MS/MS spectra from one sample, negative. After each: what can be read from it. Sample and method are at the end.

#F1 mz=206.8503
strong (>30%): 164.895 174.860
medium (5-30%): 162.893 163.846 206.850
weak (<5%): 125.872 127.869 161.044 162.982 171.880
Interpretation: Likely inorganic or metal-containing ion. The spectrum may be mixed. Eluted at 2146 s. Collision energy 21.5.

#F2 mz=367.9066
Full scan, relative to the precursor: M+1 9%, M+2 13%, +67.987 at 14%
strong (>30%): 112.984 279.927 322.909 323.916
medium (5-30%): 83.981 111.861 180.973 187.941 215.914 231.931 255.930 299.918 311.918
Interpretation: Likely inorganic or metal-containing ion. Eluted at 2147 s. Collision energy 21.5.

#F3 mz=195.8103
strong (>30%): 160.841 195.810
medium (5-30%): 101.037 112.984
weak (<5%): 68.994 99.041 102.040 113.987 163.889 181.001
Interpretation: Likely inorganic or metal-containing ion. Eluted at 2148 s. Collision energy 21.5.

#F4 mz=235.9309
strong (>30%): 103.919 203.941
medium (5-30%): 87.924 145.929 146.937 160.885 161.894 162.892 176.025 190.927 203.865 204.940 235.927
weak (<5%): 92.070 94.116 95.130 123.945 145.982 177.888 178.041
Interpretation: Likely inorganic or metal-containing ion. The spectrum may be mixed. Eluted at 2147 s. Collision energy 21.5.

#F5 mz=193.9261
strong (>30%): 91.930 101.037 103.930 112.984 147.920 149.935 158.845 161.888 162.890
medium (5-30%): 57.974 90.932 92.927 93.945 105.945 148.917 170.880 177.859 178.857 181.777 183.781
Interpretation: Likely inorganic or metal-containing ion. The spectrum may be mixed. Eluted at 2145 s. Collision energy 21.5.

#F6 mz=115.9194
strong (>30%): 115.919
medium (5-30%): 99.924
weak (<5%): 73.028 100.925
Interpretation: Likely inorganic or metal-containing ion. This scan alone may not settle the call. Eluted at 2147 s. Collision energy 21.5.

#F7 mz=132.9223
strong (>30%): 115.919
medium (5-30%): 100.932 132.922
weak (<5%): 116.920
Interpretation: Likely inorganic or metal-containing ion. This scan alone may not settle the call. Eluted at 2146 s. Collision energy 21.5.

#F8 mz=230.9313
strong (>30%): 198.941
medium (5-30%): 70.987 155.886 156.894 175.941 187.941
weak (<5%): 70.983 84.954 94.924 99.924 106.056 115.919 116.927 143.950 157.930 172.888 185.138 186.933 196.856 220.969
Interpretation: Likely inorganic or metal-containing ion. Eluted at 2146 s. Collision energy 21.5.

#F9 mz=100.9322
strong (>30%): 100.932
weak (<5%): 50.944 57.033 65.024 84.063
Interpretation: Likely inorganic or metal-containing ion. This scan alone may not settle the call. Eluted at 2146 s. Collision energy 21.5.

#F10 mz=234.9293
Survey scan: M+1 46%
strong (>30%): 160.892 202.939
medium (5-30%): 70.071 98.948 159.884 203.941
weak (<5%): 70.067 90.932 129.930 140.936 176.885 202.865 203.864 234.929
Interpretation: Likely inorganic or metal-containing ion. Eluted at 2148 s. Collision energy 21.5.

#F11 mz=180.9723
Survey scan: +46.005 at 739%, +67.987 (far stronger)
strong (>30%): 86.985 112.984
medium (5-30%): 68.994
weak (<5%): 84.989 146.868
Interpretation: Likely inorganic or metal-containing ion. Eluted at 2146 s. Collision energy 21.5.

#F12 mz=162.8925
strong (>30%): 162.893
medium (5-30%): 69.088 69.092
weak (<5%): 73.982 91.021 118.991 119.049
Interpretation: Likely inorganic or metal-containing ion. This scan alone may not settle the call. Eluted at 2146 s. Collision energy 21.5.

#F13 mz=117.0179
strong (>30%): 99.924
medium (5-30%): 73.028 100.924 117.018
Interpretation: Likely inorganic or metal-containing ion. The spectrum may be mixed. Eluted at 2147 s. Collision energy 21.5.

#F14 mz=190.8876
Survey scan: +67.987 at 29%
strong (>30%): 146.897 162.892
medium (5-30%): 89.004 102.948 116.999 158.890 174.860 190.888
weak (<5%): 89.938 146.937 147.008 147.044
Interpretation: Likely inorganic or metal-containing ion. Eluted at 2146 s. Collision energy 21.5.

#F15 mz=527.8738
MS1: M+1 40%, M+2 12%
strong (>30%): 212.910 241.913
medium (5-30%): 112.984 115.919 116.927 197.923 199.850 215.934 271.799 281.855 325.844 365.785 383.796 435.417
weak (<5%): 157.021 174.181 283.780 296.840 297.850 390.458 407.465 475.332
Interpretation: Likely inorganic or metal-containing ion. Eluted at 2146 s. Collision energy 21.5.

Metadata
Organism: Solanum lycopersicum
Acquired on: Thermo Q Exactive Plus Orbitrap
Study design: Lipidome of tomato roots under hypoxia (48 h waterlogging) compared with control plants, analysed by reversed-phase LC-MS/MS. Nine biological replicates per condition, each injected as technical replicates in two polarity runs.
Treatment: hypoxia (48 h waterlogging)
Method: C30 reversed phase, negative mode
Extract: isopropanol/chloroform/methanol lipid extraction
Material: roots
Strain: Moneymaker
Data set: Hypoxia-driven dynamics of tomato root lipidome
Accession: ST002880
